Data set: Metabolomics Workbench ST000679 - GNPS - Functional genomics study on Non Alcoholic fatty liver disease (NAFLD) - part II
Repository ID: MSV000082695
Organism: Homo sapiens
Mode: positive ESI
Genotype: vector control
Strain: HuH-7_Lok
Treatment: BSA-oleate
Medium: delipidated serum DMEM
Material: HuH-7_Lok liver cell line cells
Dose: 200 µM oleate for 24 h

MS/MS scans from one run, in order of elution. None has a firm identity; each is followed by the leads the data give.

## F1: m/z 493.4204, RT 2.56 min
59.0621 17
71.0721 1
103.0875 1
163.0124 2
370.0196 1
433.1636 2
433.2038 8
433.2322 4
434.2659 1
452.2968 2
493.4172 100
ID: Composition C26H57N2O6+; not identified further. Another ion of the same compound would help confirm this.

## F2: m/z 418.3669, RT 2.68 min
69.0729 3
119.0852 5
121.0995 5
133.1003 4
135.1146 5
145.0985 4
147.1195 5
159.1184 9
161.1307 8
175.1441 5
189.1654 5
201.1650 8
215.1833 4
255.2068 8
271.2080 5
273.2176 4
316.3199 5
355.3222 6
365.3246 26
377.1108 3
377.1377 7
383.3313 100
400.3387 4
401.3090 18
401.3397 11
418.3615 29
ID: Losses from the precursor: NH3 to 401.3397. Candidate ion formulas, none certain: C27H48NO2+ (score 0.59, explains 37%). If C27H48NO2+: peaks explained: 401.3397 C27H45O2+, 383.3313 C27H43O+, 316.3199 C19H42NO2+, 201.1650 C15H21+, 119.0852 C9H11+. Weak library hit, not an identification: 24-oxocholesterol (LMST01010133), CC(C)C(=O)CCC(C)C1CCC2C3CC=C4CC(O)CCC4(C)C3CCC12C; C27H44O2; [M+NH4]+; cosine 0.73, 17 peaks.

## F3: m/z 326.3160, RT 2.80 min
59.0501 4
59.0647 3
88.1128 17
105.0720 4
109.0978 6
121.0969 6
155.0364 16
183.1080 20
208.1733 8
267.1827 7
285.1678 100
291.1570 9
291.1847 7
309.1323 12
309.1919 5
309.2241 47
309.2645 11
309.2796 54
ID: Low-mass fragments fit 121.0969 C4H13N2O2+, 88.1128 C5H14N+.

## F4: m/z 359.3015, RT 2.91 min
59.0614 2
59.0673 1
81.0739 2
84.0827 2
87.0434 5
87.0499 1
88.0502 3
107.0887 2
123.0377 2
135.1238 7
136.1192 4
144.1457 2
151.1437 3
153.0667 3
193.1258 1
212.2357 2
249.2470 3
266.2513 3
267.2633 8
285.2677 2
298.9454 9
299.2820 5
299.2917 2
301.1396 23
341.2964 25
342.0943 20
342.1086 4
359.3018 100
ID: Low-mass fragments fit 87.0434 C4H7O2+, 59.0614 C2H7N2+.

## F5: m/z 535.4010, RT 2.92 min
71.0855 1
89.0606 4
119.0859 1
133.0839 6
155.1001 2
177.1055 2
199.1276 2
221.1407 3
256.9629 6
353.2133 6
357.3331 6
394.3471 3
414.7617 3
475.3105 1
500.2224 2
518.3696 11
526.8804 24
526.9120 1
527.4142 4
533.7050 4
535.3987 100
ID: Low-mass fragments fit 119.0859 C9H11+, 89.0606 C4H9O2+, 71.0855 C5H11+. Commonly read as 89.0606 (polyethylene glycol unit), though other structures fit.

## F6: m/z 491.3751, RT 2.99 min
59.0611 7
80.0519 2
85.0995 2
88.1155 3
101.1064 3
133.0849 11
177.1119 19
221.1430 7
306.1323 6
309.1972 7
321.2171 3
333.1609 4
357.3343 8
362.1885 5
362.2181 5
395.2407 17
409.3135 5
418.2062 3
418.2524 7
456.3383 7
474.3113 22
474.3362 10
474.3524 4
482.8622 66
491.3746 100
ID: Losses from the precursor: H2O + NH3 to 456.3383. Low-mass fragments fit 59.0611 C2H7N2+.

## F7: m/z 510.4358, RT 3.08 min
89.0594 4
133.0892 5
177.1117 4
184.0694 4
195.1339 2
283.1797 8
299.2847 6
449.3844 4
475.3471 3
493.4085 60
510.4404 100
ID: Losses from the precursor: NH3 to 493.4085. Low-mass fragments fit 89.0594 C4H9O2+.

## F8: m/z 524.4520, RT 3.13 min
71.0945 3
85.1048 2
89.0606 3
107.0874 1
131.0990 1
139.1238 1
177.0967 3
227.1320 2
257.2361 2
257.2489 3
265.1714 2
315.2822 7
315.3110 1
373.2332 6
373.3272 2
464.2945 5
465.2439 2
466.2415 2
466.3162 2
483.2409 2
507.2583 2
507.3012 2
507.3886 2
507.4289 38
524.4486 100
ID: Candidate ion formulas, none certain: C32H59N3NaO+ (score 0.77, explains 20%). If right, neutral C32H59N3O, [M+Na]+.

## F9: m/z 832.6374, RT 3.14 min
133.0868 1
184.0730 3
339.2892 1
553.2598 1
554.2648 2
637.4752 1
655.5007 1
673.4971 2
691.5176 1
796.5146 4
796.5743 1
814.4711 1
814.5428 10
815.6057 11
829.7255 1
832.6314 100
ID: Losses from the precursor: NH3 to 815.6057. Low-mass fragments fit 133.0868 C6H13O3+.

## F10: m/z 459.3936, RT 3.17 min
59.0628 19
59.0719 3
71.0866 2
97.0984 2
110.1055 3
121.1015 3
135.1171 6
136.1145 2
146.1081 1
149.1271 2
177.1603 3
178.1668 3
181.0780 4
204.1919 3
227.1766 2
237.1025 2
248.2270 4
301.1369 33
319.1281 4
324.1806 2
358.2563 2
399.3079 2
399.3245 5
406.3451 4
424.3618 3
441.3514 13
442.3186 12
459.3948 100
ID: Low-mass fragments fit 135.1171 C10H15+, 121.1015 C9H13+.

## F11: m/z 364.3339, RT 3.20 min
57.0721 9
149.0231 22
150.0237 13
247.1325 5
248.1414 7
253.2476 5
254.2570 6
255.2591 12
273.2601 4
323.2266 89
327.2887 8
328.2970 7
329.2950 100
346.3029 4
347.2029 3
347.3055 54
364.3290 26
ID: Ion formula probably C20H44NO4+. What was isolated is the M+2 isotope of that ion.

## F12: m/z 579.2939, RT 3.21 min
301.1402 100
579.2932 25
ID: Ion formula probably C32H44NaO8+.
Peak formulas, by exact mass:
- m/z 301.1402 C16H22NaO4+
- m/z 579.2932 precursor

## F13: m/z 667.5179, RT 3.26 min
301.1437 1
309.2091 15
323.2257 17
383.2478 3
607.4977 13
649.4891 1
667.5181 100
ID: Losses from the precursor: C2H4O2 to 607.4977. Candidate ion formulas, none certain: C36H75O8S+ (score 0.27, explains 95%); C38H72N2O5P+ (score 0.16, explains 95%).

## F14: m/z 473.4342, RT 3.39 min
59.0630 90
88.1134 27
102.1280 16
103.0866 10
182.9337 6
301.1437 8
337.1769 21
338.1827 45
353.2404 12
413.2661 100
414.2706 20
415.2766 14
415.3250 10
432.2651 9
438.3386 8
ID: Low-mass fragments fit 103.0866 C4H11N2O+, 102.1280 C6H16N+.

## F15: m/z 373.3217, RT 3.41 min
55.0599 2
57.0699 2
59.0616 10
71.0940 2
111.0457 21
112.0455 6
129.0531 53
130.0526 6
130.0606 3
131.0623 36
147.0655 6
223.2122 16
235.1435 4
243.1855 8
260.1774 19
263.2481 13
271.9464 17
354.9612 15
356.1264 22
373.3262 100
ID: Ion formula probably C22H43O4+. What was isolated is the M+2 isotope of that ion.
